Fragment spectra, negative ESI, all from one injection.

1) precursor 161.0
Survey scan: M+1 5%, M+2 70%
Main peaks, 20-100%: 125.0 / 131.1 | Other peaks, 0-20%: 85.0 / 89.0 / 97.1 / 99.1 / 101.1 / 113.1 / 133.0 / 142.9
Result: Tentative composition C6H3Cl2O-. Possibly formed in the source. Retention 759 s. Collision energy 35.

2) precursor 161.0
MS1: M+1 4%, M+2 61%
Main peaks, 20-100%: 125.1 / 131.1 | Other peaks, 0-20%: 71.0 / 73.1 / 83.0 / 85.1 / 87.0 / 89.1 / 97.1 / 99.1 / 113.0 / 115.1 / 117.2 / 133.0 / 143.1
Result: Tentative composition C6H3Cl2O-. Possibly formed in the source. Retention 761 s. Collision energy 35.

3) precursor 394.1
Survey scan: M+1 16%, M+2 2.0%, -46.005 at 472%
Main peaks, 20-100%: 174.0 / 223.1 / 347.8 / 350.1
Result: Tentative composition C17H20N3O6S-. This ion alone may not settle the call. Retention 761 s. Collision energy 35.

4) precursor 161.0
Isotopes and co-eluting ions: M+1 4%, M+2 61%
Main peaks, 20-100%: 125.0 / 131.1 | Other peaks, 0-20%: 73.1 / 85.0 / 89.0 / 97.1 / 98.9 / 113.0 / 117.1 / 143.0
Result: Ion formula C6H3Cl2O-; adduct and structure open. Possibly formed in the source. Retention 762 s. Collision energy 35.

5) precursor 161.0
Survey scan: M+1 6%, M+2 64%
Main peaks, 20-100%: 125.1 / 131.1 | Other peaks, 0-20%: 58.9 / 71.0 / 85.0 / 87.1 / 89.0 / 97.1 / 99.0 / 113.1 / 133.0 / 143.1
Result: Tentative composition C6H3Cl2O-. Possibly formed in the source. Retention 764 s. Collision energy 35.

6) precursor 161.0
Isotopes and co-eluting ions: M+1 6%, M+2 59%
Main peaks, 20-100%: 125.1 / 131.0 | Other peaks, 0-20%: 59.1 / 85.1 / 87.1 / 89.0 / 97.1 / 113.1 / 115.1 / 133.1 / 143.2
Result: Tentative composition C6H3Cl2O-. Possibly formed in the source. Retention 766 s. Collision energy 35.

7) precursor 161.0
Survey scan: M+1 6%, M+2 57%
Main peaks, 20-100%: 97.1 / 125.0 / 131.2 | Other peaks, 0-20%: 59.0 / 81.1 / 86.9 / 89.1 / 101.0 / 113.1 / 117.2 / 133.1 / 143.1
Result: Tentative composition C6H3Cl2O-. Possibly formed in the source. Retention 768 s. Collision energy 35.

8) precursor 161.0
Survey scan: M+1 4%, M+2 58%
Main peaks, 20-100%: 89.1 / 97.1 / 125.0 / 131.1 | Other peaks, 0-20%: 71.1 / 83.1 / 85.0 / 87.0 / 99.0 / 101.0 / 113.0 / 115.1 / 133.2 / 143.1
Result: Tentative composition C6H3Cl2O-. Possibly formed in the source. Retention 769 s. Collision energy 35.

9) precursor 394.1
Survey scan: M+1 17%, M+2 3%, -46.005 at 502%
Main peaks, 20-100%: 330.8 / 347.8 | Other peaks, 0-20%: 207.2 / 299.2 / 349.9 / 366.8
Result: Tentative composition C17H20N3O6S-. This ion alone may not settle the call. Retention 770 s. Collision energy 35.

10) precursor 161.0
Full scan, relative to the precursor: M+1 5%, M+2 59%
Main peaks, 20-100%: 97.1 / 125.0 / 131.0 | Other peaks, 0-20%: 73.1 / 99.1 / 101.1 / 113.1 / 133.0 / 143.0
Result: Tentative composition C6H3Cl2O-. Possibly formed in the source. Retention 771 s. Collision energy 35.

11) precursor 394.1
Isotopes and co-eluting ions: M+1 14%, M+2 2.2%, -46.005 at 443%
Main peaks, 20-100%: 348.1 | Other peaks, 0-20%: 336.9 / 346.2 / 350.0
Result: Tentative composition C17H20N3O6S-. This ion alone may not settle the call. (p = 0.81). Retention 771 s. Collision energy 35.

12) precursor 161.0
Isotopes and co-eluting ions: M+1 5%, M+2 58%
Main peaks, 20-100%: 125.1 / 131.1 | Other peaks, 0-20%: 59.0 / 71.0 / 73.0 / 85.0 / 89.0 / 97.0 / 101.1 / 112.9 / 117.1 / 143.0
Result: Tentative composition C6H3Cl2O-. Possibly formed in the source. Retention 773 s. Collision energy 35.

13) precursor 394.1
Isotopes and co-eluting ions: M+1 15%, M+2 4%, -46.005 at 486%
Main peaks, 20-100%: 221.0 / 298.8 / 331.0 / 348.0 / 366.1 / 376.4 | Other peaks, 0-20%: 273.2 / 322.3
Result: Tentative composition C17H20N3O6S-. This ion alone may not settle the call. Retention 773 s. Collision energy 35.

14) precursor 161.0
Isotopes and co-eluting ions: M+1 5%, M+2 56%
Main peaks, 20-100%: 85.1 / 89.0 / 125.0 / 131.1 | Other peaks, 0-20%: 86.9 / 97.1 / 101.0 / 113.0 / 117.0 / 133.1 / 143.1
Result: Tentative composition C6H3Cl2O-. Possibly formed in the source. Retention 775 s. Collision energy 35.

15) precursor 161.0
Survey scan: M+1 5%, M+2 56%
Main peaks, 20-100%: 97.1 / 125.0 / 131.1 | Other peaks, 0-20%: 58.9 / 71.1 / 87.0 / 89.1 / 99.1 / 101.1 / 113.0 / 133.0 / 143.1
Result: Tentative composition C6H3Cl2O-. Possibly formed in the source. Retention 776 s. Collision energy 35.

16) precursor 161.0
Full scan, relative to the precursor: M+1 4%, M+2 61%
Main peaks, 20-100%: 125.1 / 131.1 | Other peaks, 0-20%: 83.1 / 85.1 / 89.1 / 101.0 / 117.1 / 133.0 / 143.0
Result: Tentative composition C6H3Cl2O-. Possibly formed in the source. Retention 778 s. Collision energy 35.

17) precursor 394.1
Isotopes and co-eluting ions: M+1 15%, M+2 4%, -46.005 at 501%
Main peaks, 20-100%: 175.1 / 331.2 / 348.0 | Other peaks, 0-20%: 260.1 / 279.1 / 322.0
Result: Tentative composition C17H20N3O6S-. This ion alone may not settle the call. Retention 779 s. Collision energy 35.

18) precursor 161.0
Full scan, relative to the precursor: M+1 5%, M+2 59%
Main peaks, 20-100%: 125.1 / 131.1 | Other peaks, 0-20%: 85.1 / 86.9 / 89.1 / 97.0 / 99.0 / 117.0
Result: Tentative composition C6H3Cl2O-. Possibly formed in the source. Retention 780 s. Collision energy 35.

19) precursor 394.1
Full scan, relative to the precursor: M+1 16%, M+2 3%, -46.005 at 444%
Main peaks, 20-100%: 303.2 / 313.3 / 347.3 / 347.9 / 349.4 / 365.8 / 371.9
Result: Tentative composition C17H20N3O6S-. This ion alone may not settle the call. Retention 780 s. Collision energy 35.

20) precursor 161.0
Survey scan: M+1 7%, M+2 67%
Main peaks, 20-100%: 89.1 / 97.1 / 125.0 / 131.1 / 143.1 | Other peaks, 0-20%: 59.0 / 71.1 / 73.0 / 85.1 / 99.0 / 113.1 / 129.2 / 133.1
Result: Tentative composition C6H3Cl2O-. Possibly formed in the source. Retention 782 s. Collision energy 35.

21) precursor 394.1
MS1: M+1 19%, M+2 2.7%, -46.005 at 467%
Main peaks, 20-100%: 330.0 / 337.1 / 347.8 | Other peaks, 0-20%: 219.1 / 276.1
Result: Tentative composition C17H20N3O6S-. This ion alone may not settle the call. Retention 782 s. Collision energy 35.

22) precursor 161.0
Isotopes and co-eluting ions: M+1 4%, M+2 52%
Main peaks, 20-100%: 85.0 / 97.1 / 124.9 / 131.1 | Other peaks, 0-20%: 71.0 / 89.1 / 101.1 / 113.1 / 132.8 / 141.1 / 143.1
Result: Tentative composition C6H3Cl2O-. Possibly formed in the source. Retention 784 s. Collision energy 35.

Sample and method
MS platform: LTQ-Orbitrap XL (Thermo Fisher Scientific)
Run details: a blank or control run
Dataset: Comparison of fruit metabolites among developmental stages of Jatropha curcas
